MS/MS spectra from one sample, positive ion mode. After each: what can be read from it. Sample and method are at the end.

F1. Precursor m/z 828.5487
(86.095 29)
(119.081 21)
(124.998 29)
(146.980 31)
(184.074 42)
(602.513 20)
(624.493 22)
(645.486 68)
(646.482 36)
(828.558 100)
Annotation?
Composition C48H79NO8P+; not identified further. A better scan would help confirm this. Observed at 512 s.

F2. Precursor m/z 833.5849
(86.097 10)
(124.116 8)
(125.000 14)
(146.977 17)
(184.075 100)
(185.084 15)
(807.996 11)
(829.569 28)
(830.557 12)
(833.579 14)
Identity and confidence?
A weak lead: PC 40:7, C48H82NO8P, [M+H]+. The selected precursor is its M+1 isotope peak. Observed at 543 s.

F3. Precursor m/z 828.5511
(86.098 18)
(123.042 7)
(146.985 15) C4H4O4P+
(184.072 100)
(185.082 8)
(623.500 15)
(645.478 18)
(646.489 22)
(826.552 8)
(828.559 58) precursor
What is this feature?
A weak lead: PC 40:8;O, C48H80NO9P, [M+H-H2O]+. Observed at 544 s.

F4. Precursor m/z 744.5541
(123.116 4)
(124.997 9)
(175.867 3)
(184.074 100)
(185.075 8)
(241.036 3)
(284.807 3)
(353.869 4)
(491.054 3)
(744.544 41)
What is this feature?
Composition C41H79NO8P+; not identified further. Class: Glycerophospholipids. A better scan would help confirm this. Observed at 546 s.

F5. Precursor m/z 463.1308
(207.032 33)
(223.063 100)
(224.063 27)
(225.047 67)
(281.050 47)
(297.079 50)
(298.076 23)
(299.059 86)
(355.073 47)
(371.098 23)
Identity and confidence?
No annotation. Observed at 552 s.

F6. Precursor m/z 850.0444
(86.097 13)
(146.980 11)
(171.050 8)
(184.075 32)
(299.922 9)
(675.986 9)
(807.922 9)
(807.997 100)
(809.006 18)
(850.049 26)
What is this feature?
Losses from the precursor: C3H6 to 807.997. Observed at 552 s.

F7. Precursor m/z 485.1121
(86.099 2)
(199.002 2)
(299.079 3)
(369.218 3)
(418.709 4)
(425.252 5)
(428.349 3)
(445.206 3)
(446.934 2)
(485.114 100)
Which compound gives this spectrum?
Best ion formula, uncertain: C23H21F3N2NaO3S+. Another ion of the same compound would help confirm this. Observed at 553 s.

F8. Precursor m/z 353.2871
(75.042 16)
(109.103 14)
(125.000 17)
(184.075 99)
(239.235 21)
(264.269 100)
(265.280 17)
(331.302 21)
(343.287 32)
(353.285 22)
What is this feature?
Unassigned. Observed at 567 s.

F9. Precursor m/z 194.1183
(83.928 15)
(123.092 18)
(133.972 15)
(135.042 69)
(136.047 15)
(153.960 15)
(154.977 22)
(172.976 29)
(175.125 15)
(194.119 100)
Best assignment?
Best ion formula, uncertain: C11H16NO2+. A better scan would help confirm this. Some main peaks are unassigned, so the spectrum may be mixed. Observed at 567 s.

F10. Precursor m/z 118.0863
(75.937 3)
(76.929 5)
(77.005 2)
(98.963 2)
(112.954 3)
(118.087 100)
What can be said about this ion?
Best ion formula, uncertain: C5H12NO2+. Observed at 572 s.

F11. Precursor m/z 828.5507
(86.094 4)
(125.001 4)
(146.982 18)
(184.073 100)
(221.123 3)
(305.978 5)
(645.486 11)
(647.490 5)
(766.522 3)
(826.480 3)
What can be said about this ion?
Likely the lipid PC 40:9 (C48H78NO8P, [M+H]+). Observed at 578 s.

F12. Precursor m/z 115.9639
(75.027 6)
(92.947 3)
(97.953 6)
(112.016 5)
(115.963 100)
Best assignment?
Reads as inorganic or metal-containing ion. A better scan would help confirm this. Observed at 578 s.

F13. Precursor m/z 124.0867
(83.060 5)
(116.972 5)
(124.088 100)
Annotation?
Composition C6H10N3+; not identified further. A better scan would help confirm this. Observed at 594 s.

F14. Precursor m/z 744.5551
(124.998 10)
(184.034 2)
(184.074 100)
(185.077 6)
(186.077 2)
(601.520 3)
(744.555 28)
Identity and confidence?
Composition C41H79NO8P+; not identified further. Class: Glycerophospholipids. A better scan would help confirm this. Observed at 598 s.

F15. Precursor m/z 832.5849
(125.001 4) C2H6O4P+
(146.981 3)
(166.059 3)
(184.073 100)
(185.075 6)
(769.477 3)
(828.572 5)
(829.536 3)
(830.577 11)
(832.582 23) precursor
What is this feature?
Ion C48H83NO8P+, likely [M+H]+ of C48H82NO8P; structure open. Class: Glycerophospholipids. A better scan would help confirm this. Observed at 601 s.

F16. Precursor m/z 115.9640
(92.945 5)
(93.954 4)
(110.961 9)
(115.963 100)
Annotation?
Reads as inorganic or metal-containing ion. A better scan would help confirm this. Observed at 608 s.

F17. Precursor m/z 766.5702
(125.001 6)
(146.981 4)
(184.073 100)
(185.076 5)
(627.541 8)
(628.532 4) C40H70NO4+
(726.542 3)
(728.549 3)
(764.551 5)
(766.574 14) precursor
Annotation?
Composition C44H81NO7P+; not identified further. Class: Glycerophospholipids. A better scan would help confirm this. Observed at 613 s.

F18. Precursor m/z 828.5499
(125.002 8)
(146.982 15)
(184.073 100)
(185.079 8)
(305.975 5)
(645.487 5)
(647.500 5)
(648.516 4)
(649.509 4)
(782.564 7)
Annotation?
Likely the lipid PC 40:9 (C48H78NO8P, [M+H]+). Observed at 614 s.

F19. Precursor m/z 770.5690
(86.097 5) C5H12N+
(125.000 7) C2H6O4P+
(184.074 100)
(185.075 5)
(341.309 7)
(627.538 11)
(628.545 7) C37H75NO4P+
(732.555 4) C40H79NO8P+ (C3H2 lost)
(754.542 5) C42H77NO8P+ (CH4 lost)
(770.577 17) precursor
What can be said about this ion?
Ion C43H81NO8P+, likely [M+H]+ of C43H80NO8P; structure open. Observed at 629 s.

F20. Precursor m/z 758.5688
(86.096 4)
(125.000 6) C2H6O4P+
(146.981 7)
(184.073 100)
(185.076 7)
(549.485 2)
(754.537 4)
(755.542 10)
(756.548 6)
(758.570 25) precursor
What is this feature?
A weak lead: PC 34:2, C42H80NO8P, [M+H]+. Observed at 631 s.

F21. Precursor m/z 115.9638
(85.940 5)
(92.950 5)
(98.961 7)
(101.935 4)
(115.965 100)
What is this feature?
Reads as inorganic or metal-containing ion. Observed at 639 s.

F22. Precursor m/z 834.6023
(86.096 7) C5H12N+
(104.105 5)
(125.000 5) C2H6O4P+
(146.980 8)
(184.073 100)
(575.505 5) C37H67O4+
(830.577 7)
(831.572 10)
(832.593 11)
(834.597 19)
Annotation?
Ion C48H85NO8P+, likely [M+H]+ of C48H84NO8P; structure open. Class: Glycerophospholipids. Observed at 652 s.

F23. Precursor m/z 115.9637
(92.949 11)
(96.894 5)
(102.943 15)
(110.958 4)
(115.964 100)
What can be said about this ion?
Reads as inorganic or metal-containing ion. Observed at 675 s.

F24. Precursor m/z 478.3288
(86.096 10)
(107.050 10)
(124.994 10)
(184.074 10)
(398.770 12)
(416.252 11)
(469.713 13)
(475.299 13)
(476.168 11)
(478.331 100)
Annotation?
Best ion formula, uncertain: C24H49NO6P+. Observed at 676 s.

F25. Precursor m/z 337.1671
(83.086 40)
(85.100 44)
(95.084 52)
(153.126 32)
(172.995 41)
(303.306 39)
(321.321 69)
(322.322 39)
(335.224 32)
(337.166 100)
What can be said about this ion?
No annotation. Observed at 682 s.

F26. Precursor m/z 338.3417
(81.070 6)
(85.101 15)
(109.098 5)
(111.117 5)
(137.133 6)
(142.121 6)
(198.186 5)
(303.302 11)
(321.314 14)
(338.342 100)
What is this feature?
A weak lead: FA 22:1 amide, C22H43NO, [M+H]+. Observed at 683 s.

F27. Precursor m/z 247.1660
(105.023 4)
(123.870 4)
(124.088 100) C6H10N3+
(148.090 10)
(179.151 4)
(190.074 4)
(206.140 4)
(228.232 4)
(235.895 4)
(247.167 26) precursor
Annotation?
Best ion formula, uncertain: C12H19N6+. A better scan would help confirm this. Observed at 700 s.

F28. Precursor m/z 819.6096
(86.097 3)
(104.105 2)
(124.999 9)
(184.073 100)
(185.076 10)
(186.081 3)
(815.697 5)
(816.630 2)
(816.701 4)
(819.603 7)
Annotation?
A weak lead: PC O-40:7, C48H84NO7P, [M+H]+. The selected precursor is its M+1 isotope peak. Observed at 701 s.

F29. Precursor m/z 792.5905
(86.096 3)
(124.999 7) C2H6O4P+
(146.981 2)
(184.073 100)
(185.078 10)
(788.553 2)
(788.611 7)
(789.610 6)
(792.590 20) precursor
What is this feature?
Ion C46H83NO7P+, likely [M+H]+ of C46H82NO7P; structure open. Class: Glycerophospholipids. A better scan would help confirm this. Observed at 704 s.

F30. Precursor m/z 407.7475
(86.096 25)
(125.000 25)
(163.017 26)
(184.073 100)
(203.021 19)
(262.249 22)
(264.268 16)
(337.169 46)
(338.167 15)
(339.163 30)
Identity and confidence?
Unknown. Observed at 707 s.

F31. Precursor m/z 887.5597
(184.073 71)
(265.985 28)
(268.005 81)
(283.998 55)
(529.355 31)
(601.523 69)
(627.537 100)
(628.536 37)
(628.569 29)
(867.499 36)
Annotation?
Not annotated. Observed at 713 s.

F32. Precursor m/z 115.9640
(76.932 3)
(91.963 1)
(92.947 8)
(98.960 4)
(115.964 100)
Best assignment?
Reads as inorganic or metal-containing ion. Observed at 714 s.

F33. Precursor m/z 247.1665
(118.093 5)
(124.086 100) C6H10N3+
(124.125 4)
(125.087 3)
(148.089 12)
(179.092 3)
(194.876 4)
(206.138 10)
(230.150 4)
(247.164 14) precursor
Which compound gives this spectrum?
Composition C12H19N6+; not identified further. A better scan would help confirm this. Observed at 726 s.

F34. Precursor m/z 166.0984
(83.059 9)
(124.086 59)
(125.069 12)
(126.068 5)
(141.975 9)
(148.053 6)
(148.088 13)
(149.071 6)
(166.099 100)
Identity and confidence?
Candidate ion formulas, none certain: C8H12N3O+ (36% of fragment height). If right, neutral C8H11N3O, [M+H]+. Assuming C8H12N3O+: main product ions: 149.071 C8H9N2O+, 124.086 C6H10N3+. Losses from the precursor: NH3 to 149.071, H2O to 148.088. Observed at 740 s.

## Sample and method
Sample origin: Homo sapiens
Instrument: maXis 4G
Preparation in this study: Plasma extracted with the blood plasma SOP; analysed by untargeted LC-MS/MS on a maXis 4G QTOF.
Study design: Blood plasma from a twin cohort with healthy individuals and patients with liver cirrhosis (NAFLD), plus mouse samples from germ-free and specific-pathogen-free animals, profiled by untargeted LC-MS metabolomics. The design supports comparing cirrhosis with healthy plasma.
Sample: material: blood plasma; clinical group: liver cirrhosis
Study: Nobel twin study blood plasma
